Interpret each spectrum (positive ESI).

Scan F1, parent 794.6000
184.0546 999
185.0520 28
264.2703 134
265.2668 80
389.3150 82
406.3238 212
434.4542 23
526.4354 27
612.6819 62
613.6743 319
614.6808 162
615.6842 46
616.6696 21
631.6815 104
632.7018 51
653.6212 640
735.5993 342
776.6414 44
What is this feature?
Best ion formula, uncertain: C46H85NO7P+. Some main peaks are unassigned, so the spectrum may be mixed. Observed at 3274 s.

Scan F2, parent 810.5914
184.0135 628 C7H7NO3P+
184.9813 28
625.5488 177 C42H73O3+
626.7277 22
627.5525 147
628.7005 60
629.6370 200
630.6325 396
631.7393 29
647.6617 100
648.6446 164
669.6119 262 C45H81O3+
750.5399 189 C43H77NO7P+ loss of C3H8O
751.5599 999 C44H80O7P+ loss of C2H5NO
752.5291 55
792.0200 31
792.7073 844
793.6447 41
What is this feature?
Tentatively the lipid PC 38:4 (C46H84NO8P, [M+H]+). A better scan would help confirm this. Observed at 3242 s.

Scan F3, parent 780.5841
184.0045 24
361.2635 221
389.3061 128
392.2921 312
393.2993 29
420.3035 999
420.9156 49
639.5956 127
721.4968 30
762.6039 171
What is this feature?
Best ion formula, uncertain: C45H83NO7P+. Observed at 3260 s.

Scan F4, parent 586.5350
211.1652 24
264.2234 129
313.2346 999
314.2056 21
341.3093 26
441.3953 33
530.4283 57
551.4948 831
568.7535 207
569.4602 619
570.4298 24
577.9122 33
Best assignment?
Best ion formula, uncertain: C35H72NO5+. Observed at 3209 s.

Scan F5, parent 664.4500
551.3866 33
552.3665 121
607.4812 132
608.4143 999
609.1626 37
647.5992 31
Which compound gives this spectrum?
Best ion formula, uncertain: C42H64O4P+. The selected precursor is its M+1 isotope peak. Observed at 3252 s.

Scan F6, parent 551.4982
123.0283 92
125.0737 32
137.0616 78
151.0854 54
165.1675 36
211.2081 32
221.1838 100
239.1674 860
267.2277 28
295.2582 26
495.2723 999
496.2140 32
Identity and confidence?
Ion formula C35H67O4+; adduct and structure open. A better scan would help confirm this. Observed at 3210 s.

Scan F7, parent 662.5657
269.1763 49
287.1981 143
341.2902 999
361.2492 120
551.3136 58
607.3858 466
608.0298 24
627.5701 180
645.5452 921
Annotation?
Ion formula C41H76NO5+; adduct and structure open. A better scan would help confirm this. Observed at 3238 s.

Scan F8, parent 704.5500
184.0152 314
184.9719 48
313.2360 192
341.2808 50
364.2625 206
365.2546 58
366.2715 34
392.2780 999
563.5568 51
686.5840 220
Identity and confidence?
Best ion formula, uncertain: C39H79NO7P+. A better scan would help confirm this. Observed at 3234 s.

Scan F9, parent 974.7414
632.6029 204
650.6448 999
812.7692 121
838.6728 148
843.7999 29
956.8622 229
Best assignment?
Best ion formula, uncertain: C54H104NO13+. Observed at 3247 s.

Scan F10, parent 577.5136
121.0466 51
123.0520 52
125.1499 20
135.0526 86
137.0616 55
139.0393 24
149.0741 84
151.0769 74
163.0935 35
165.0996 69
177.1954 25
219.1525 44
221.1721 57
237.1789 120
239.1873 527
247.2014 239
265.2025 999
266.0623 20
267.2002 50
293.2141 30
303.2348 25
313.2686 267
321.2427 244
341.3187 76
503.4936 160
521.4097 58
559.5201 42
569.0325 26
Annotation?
Best ion formula, uncertain: C37H69O4+. A better scan would help confirm this. Observed at 3240 s.

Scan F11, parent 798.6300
184.0387 999 C11H6NO2+
185.0372 47
502.3602 24
530.4009 22
613.5743 28
636.7791 61
656.7961 21
657.6329 444
737.6345 30
738.6299 356
739.5963 345 C44H84O6P+ loss of C2H5NO
755.5585 34
What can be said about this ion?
Best ion formula, uncertain: C46H89NO7P+. Observed at 3217 s.

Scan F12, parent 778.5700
184.0036 54
185.0101 22
186.0035 21
387.2843 409
389.3093 23
390.2570 54
392.2639 999
393.2096 57
394.2400 21
418.3214 54
420.3070 42 C25H42NO4+
637.5895 145 C44H77O2+
735.5756 62
760.5966 175
Best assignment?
Best ion formula, uncertain: C45H81NO7P+. Observed at 3257 s.

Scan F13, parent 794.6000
184.0055 999
185.0344 23
378.2371 75 C18H37NO5P+
389.2728 46
406.2964 148
417.3575 42
526.3475 38
614.7137 26
639.5826 46
653.5693 709
654.3926 22
735.5713 572
736.5634 40
776.5679 46
Annotation?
Best ion formula, uncertain: C46H85NO7P+. Observed at 3213 s.

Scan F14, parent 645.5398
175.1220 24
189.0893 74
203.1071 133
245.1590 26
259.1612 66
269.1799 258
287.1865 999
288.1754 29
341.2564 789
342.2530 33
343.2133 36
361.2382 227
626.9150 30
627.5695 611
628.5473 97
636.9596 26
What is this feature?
Best ion formula, uncertain: C41H73O5+. A better scan would help confirm this. Some main peaks are unassigned, so the spectrum may be mixed. Observed at 3248 s.

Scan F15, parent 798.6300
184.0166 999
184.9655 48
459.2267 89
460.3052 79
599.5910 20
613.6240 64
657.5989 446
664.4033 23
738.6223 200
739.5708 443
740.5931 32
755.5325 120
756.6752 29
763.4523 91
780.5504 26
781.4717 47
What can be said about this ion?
Best ion formula, uncertain: C44H90NNaO7P+. Another ion of the same compound would help confirm this. Observed at 3283 s.

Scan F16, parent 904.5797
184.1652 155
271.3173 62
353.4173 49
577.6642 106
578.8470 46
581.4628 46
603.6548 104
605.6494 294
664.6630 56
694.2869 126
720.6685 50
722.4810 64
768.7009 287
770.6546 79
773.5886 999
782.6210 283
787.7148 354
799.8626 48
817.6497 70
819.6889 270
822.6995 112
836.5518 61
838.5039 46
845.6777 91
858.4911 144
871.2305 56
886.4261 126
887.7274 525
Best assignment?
Best ion formula, uncertain: C47H87NO13P+. A better scan would help confirm this. Observed at 3281 s.

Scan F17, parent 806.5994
184.0234 36
361.2666 21
387.2838 343
392.2953 32
420.3318 999
446.3550 146
665.6204 105 C46H81O2+
788.6378 148
What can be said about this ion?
Ion formula C47H85NO7P+; adduct and structure open. A better scan would help confirm this. Observed at 3231 s.

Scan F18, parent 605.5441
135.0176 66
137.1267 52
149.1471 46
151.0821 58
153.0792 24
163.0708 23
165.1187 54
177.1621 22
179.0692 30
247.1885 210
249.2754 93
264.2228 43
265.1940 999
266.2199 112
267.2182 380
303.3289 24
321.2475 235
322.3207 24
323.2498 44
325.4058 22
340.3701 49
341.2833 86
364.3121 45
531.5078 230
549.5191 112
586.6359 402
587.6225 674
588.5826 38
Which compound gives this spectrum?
Best ion formula, uncertain: C39H73O4+. A better scan would help confirm this. Observed at 3273 s.

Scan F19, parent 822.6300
184.0132 999
185.0307 42
549.5594 33
551.6008 26
577.5825 20
637.6023 58
639.6417 32
642.7515 253
660.7354 98
667.7101 26
681.6414 912
682.6587 35
699.6332 25
762.6658 24
763.6328 519 C47H88O5P+ loss of CHNO2
764.5785 68
779.5860 334 C46H84O7P+ loss of C2H5N
780.6262 79
804.5652 37
805.7092 22
Identity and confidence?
Best ion formula, uncertain: C48H89NO7P+. A better scan would help confirm this. Observed at 3276 s.

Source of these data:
Species: Homo sapiens
MS platform: LTQ Orbitrap Velos
Preparation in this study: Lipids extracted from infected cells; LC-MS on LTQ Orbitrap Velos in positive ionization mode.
Sample: strain: 2B4; dose: MOI 5; material: cells; time: 48 h post-infection; treatment: icSARS-CoV delta ORF6 mutant infection; method: lipidomics, positive ionization, LTQ Orbitrap Velos
Dataset: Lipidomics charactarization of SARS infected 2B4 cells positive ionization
Keywords: proteomics
